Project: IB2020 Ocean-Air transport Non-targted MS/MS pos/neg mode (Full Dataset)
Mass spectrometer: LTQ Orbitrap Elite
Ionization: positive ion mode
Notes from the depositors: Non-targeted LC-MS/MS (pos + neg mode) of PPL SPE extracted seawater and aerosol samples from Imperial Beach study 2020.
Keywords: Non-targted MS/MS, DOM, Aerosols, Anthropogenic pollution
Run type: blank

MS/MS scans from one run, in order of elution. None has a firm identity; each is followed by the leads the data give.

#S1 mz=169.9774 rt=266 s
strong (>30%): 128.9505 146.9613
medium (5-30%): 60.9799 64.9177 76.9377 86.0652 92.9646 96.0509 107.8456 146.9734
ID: Reads as inorganic or metal-containing ion. A better scan would help confirm this. (p = 0.78)

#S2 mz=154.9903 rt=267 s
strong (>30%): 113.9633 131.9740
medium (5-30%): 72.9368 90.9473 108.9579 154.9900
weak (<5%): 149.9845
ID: Reads as inorganic or metal-containing ion. (p = 0.80)

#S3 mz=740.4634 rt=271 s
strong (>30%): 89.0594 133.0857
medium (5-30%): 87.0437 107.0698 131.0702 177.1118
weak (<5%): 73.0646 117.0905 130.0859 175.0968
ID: [M+NH4]+ of C32H66O17, probably HO-PEG16-OH, OCCOCCOCCOCCOCCOCCOCCOCCOCCOCCOCCOCCOCCOCCOCCOCCO. Class: Organooxygen compounds. (p = 0.83).
Candidates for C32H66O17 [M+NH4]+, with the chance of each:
HO-PEG16-OH, OCCOCCOCCOCCOCCOCCOCCOCCOCCOCCOCCOCCOCCOCCOCCOCCO 83%
none of these 17%
Fragment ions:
87.0437 C4H7O2+
89.0594 C4H9O2+ (piece *CCOCCO)
107.0698 C4H11O3+ (piece *OCCOCCO)
131.0702 C6H11O3+
133.0857 C6H13O3+ (piece *CCOCCOCCO)
177.1118 C8H17O4+ (piece *CCOCCOCCOCCO)

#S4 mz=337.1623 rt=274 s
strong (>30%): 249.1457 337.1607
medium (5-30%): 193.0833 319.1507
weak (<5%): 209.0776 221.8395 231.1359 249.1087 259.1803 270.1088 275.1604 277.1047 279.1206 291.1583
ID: Ion C16H26NaO6+, likely [M+Na]+ of C16H26O6; structure open. (p = 0.86).
Fragment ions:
193.0833 C9H14NaO3+ loss of C7H12O3
209.0776 C9H14NaO4+ loss of C7H12O2
231.1359 C13H20NaO2+ loss of C3H6O4
249.1087 C12H18NaO4+ loss of C4H8O2
249.1457 C13H22NaO3+ loss of C3H4O3
275.1604 C15H24NaO3+ loss of CH2O3
277.1047 C13H18NaO5+ loss of C3H8O
319.1507 C16H24NaO5+ loss of H2O
337.1607 precursor

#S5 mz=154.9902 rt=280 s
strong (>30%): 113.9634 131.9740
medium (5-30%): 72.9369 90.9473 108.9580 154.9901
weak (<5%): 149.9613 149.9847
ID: Reads as inorganic or metal-containing ion. (p = 0.80)

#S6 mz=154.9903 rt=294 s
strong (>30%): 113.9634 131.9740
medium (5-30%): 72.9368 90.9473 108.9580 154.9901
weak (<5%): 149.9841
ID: Reads as inorganic or metal-containing ion. (p = 0.80)

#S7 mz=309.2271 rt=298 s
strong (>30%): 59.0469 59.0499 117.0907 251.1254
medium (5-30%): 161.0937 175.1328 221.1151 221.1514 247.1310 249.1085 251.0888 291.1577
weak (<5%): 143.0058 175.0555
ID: Likely PPG (5), CC(O)COC(C)COC(C)COC(C)COC(C)CO or a close isomer (C15H32O6, [M+H]+). A better scan would help confirm this. (p = 0.70).
Candidates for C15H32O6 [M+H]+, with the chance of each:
PPG (5), CC(O)COC(C)COC(C)COC(C)COC(C)CO 38%
CC(O)COC(C)COCC(C)OCC(C)OCC(C)O 8%
none of these 54%
Fragment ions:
59.0499 C3H7O+
117.0907 C6H13O2+ loss of C9H20O4
175.1328 C9H19O3+ loss of C6H14O3

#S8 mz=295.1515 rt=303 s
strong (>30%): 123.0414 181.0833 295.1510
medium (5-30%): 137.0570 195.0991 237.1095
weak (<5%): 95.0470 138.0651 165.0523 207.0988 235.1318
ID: Best ion formula, uncertain: C14H24NaO5+. (p = 0.75).
Fragment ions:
123.0414 C5H8NaO2+ loss of C9H16O3
137.0570 C6H10NaO2+ loss of C8H14O3
165.0523 C7H10NaO3+ loss of C7H14O2
181.0833 C8H14NaO3+ loss of C6H10O2
195.0991 C9H16NaO3+ loss of C5H8O2
237.1095 C11H18NaO4+ loss of C3H6O
295.1510 precursor

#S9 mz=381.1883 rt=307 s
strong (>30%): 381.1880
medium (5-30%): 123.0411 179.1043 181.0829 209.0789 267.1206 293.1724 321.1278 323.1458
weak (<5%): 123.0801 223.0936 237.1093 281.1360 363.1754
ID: Best ion formula, uncertain: C18H30NaO7+. (p = 0.79).
Fragment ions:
123.0411 C5H8NaO2+
123.0801 C8H11O+
179.1043 C9H16NaO2+
181.0829 C8H14NaO3+
223.0936 C10H16NaO4+ loss of C8H14O3
237.1093 C11H18NaO4+ loss of C7H12O3
281.1360 C13H22NaO5+ loss of C5H8O2
293.1724 C15H26NaO4+ loss of C3H4O3
323.1458 C15H24NaO6+ loss of C3H6O
381.1880 precursor

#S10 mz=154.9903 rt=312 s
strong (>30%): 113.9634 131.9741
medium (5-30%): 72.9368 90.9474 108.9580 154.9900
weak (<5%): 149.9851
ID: Reads as inorganic or metal-containing ion. (p = 0.80)

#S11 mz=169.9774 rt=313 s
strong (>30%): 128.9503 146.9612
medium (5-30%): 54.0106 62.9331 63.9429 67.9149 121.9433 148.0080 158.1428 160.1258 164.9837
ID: Reads as inorganic or metal-containing ion. A better scan would help confirm this. (p = 0.78)

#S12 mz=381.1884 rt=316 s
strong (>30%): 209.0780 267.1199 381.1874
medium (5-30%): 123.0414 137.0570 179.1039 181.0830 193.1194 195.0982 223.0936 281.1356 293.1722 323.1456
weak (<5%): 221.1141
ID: Ion C18H30NaO7+, likely [M+Na]+ of C18H30O7; structure open. (p = 0.84).
Fragment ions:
123.0414 C5H8NaO2+
137.0570 C6H10NaO2+
179.1039 C9H16NaO2+
181.0830 C8H14NaO3+
193.1194 C10H18NaO2+ loss of C8H12O5
195.0982 C9H16NaO3+ loss of C9H14O4
209.0780 C9H14NaO4+ loss of C9H16O3
221.1141 C11H18NaO3+ loss of C7H12O4
223.0936 C10H16NaO4+ loss of C8H14O3
267.1199 C12H20NaO5+ loss of C6H10O2
281.1356 C13H22NaO5+ loss of C5H8O2
293.1722 C15H26NaO4+ loss of C3H4O3
323.1456 C15H24NaO6+ loss of C3H6O
381.1874 precursor

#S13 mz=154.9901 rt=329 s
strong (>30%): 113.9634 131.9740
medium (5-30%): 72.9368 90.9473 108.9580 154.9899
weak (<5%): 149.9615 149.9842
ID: Reads as inorganic or metal-containing ion. (p = 0.80)

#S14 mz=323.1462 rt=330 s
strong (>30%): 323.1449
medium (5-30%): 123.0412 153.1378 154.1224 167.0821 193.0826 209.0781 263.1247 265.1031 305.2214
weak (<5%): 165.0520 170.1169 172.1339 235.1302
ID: Composition C15H24NaO6+; not identified further. A better scan would help confirm this.

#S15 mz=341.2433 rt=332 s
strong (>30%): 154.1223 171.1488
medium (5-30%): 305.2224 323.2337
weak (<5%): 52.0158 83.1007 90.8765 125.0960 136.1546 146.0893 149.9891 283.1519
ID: Ion C18H33N2O4+, likely [M+H]+ of C18H32N2O4; structure open. (p = 0.87).
Fragment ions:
154.1223 C9H16NO+ loss of C9H17NO3
171.1488 C9H19N2O+ loss of C9H14O3
305.2224 C18H29N2O2+ loss of 2 H2O
